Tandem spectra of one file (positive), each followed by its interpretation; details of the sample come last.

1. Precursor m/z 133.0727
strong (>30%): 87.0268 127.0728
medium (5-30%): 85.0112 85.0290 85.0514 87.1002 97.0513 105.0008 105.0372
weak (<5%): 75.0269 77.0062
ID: No confident formula. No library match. Retention 1.7 min.

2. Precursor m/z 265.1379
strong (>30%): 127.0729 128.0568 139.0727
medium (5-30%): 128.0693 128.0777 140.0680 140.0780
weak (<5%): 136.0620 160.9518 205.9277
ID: Tentatively Nc1nc(N)nc(NCNc2nc(N)nc(N)n2)n1 (C7H12N12, [M+H]+). Retention 1.7 min.
Chance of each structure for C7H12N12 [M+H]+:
Nc1nc(N)nc(NCNc2nc(N)nc(N)n2)n1 63%
not listed 37%

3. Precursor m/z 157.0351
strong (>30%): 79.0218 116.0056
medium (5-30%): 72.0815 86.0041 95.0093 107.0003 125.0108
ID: Tentative composition C4H13O2S2+. This spectrum alone may not be enough to confirm it. Some main peaks are unassigned, so the spectrum may be mixed. Retention 1.7 min.

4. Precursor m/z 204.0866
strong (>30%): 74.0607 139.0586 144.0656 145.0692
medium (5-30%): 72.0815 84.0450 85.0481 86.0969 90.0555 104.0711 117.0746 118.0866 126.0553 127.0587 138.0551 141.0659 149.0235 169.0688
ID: C8H14NO5+; most likely C8H13NO5 as [M+H]+. No structure assigned. Some main peaks are unassigned, so the spectrum may be mixed. Retention 1.7 min.

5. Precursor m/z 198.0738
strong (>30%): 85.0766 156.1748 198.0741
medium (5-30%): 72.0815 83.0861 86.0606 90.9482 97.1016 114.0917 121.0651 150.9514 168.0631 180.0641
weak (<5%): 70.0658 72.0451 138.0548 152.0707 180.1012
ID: Tentative composition C7H13NNaO4+. Another ion of the same compound would help confirm this. Retention 1.8 min.

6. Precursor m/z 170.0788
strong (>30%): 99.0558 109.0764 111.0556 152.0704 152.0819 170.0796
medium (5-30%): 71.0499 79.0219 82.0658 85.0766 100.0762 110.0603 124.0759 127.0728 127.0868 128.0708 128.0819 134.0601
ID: Precursor loses HNCO to 127.0728. Fragments with one fitting formula: 128.0819 C5H10N3O+, 128.0708 C6H10NO2+, 111.0556 C5H7N2O+, 100.0762 C5H10NO+, 99.0558 C4H7N2O+. No confident formula. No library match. Retention 1.8 min.

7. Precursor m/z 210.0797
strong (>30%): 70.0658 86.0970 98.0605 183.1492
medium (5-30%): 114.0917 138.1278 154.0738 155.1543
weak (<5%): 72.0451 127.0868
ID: Tentative composition C7H16NO4S+. Retention 1.8 min.
Chance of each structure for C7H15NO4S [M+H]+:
3[N-Morpholino]propane sulfonic acid, O=S(=O)(O)CCCN1CCOCC1 36%
not listed 64%
Annotated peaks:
70.0658 = C4H8N+ (loss of C3H8O4S)
72.0451 = C3H6NO+ (loss of C4H10O3S)
86.0970 = C5H12N+ (loss of C2H4O4S)
98.0605 = C5H8NO+ (loss of C2H8O3S)
114.0917 = C6H12NO+ (loss of CH4O3S)

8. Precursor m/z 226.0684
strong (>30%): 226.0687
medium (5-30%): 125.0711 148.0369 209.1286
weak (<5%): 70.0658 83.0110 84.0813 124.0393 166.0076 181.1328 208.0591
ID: The ion is C8H13NNaO5+. Another ion of the same compound would help confirm this. Retention 1.9 min.

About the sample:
Instrument: Q Exactive
Run details: medium: modified YMS agar; extract: ethyl acetate; run type: medium control
Title: Streptomyces scabiei 87.22 MYMm/YMSm/OBA positive and negative ionization mode
Accession: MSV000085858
